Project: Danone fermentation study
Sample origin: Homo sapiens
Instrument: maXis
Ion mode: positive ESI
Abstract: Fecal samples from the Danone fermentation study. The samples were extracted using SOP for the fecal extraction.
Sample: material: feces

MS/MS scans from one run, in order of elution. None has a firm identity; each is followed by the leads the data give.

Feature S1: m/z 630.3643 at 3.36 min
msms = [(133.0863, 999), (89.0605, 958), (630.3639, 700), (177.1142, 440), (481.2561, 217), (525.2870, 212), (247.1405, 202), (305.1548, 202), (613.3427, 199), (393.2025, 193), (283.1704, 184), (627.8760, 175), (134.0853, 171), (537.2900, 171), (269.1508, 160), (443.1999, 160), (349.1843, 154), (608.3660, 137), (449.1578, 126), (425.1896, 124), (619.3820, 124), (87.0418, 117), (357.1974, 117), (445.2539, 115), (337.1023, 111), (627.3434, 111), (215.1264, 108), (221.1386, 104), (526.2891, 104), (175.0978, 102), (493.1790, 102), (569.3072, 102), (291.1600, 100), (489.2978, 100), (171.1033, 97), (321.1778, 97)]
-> By mass alone: 133.0863 C6H13O3+, 89.0605 C4H9O2+. Commonly read as 133.0863 (polyethylene glycol unit), 89.0605 (polyethylene glycol unit), though other structures fit. No formula scored well. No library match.

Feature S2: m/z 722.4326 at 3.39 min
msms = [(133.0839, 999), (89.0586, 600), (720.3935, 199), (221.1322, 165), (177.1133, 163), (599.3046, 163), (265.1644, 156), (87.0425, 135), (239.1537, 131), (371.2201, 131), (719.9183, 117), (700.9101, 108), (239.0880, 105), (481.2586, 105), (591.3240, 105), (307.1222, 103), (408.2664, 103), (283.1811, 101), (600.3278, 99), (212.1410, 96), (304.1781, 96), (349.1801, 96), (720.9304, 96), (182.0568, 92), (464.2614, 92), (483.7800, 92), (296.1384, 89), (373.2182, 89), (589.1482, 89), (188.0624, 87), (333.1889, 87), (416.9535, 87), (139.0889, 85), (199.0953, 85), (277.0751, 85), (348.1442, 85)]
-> Best ion formula, uncertain: C36H60N5O10+. This ion alone may not settle the call.
Peaks: m/z 199.0953 C10H15O4+; m/z 221.1322 C17H17+; m/z 239.0880 C7H15N2O7+; m/z 239.1537 C16H19N2+; m/z 283.1811 C18H23N2O+; m/z 296.1384 C17H18N3O2+; m/z 307.1222 C22H15N2+; m/z 349.1801 C23H25O3+; m/z 371.2201 C23H31O4+; m/z 373.2182 C14H33N2O9+; m/z 408.2664 C27H36O3+•; m/z 591.3240 C31H47N2O9+ (C5H13N3O lost); m/z 599.3046 C33H45NO9+•

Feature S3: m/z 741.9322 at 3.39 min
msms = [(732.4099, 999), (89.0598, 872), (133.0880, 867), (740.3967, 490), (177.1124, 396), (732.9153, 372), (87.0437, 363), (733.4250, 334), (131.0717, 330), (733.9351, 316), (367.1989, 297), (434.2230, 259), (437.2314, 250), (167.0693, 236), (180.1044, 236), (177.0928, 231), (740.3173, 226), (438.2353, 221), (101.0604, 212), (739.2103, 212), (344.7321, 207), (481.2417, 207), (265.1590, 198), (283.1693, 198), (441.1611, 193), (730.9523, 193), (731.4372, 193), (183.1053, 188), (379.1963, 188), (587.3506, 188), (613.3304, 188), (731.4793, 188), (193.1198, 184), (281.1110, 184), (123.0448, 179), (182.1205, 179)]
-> By mass alone: 123.0448 C7H7O2+, 101.0604 C5H9O2+, 89.0598 C4H9O2+, 87.0437 C4H7O2+. Commonly read as 89.0598 (polyethylene glycol unit), though other structures fit. No formula scored well. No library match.

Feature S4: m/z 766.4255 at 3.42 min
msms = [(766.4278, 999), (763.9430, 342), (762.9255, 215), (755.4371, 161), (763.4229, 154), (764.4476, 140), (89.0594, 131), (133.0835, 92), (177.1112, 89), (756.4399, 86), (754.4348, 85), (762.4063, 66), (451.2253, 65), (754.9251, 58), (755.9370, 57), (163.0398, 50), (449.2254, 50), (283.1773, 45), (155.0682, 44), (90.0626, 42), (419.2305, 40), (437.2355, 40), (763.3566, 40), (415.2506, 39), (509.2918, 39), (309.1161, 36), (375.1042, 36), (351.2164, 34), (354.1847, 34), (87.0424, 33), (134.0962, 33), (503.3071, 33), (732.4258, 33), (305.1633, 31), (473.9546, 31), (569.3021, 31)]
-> By mass alone: 134.0962 C9H12N+, 89.0594 C4H9O2+. Commonly read as 89.0594 (polyethylene glycol unit), though other structures fit. No formula scored well. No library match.

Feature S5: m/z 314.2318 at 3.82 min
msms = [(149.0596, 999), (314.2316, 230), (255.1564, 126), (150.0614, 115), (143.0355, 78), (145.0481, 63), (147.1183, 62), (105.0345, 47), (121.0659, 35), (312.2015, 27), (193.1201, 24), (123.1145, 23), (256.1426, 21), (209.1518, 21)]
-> Ranked ion formulas (unconfirmed): C17H32NO4+ (31% of fragment height). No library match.

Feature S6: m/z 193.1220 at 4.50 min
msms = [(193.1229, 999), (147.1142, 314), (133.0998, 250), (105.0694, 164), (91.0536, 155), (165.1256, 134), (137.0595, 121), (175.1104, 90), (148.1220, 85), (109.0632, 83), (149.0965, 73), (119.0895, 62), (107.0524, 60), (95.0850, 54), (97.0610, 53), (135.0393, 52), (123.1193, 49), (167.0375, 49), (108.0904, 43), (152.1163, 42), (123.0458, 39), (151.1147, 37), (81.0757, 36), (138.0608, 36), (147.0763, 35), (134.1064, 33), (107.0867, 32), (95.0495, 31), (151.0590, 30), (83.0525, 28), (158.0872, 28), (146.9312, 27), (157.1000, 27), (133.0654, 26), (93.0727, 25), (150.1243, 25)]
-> Ion formula C12H17O2+; adduct and structure open. This scan alone may not settle the call.

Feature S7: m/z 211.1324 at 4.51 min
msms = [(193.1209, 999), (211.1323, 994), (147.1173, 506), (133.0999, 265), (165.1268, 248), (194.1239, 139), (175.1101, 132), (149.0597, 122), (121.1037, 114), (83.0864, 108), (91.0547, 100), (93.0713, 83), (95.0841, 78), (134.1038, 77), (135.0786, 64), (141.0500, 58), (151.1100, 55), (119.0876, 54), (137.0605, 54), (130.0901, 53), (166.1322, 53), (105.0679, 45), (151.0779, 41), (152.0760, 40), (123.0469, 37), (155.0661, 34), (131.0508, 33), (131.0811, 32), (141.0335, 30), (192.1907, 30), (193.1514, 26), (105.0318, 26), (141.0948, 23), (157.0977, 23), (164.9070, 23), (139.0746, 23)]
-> Ion C12H19O3+, likely [M+H]+ of C12H18O3; structure open.

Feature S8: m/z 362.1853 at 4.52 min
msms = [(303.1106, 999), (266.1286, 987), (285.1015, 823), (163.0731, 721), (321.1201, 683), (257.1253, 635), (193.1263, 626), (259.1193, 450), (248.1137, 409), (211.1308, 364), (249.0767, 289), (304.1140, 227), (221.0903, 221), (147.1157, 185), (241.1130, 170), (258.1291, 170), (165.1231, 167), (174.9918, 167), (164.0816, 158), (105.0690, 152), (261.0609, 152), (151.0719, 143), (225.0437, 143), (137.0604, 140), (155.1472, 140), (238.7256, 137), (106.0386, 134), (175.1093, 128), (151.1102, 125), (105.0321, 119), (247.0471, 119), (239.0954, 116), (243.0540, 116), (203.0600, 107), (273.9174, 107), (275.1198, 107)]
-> Mass differences fit C3H9N to 303.1106. By mass alone: 165.1231 C6H17N2O3+, 147.1157 C11H15+, 137.0604 C8H9O2+, 105.0690 C8H9+. No formula scored well. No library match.

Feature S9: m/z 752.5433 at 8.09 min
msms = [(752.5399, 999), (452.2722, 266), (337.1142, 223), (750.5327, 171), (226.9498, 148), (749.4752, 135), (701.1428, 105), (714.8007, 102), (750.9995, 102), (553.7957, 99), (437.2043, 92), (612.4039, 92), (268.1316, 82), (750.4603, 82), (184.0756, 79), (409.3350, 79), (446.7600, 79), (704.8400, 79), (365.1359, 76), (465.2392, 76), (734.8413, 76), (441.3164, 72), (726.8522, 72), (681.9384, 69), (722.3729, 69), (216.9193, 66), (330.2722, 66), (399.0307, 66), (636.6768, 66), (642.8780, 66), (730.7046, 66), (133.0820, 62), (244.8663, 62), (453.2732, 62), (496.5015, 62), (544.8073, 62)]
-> Best ion formula, uncertain: C44H75NNaO7+. This ion alone may not settle the call.

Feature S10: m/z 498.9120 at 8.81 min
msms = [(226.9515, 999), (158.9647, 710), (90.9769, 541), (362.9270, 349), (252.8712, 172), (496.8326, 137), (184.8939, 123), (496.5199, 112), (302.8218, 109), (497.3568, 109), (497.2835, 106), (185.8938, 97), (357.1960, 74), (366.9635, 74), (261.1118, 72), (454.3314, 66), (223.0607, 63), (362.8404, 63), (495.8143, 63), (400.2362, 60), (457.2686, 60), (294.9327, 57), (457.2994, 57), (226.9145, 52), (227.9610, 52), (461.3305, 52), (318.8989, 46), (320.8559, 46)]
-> Reads as inorganic or metal-containing ion.

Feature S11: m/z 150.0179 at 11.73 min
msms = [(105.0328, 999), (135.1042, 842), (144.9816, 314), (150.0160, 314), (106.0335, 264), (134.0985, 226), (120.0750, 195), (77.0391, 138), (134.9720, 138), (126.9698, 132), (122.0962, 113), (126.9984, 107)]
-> No formula scored well. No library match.
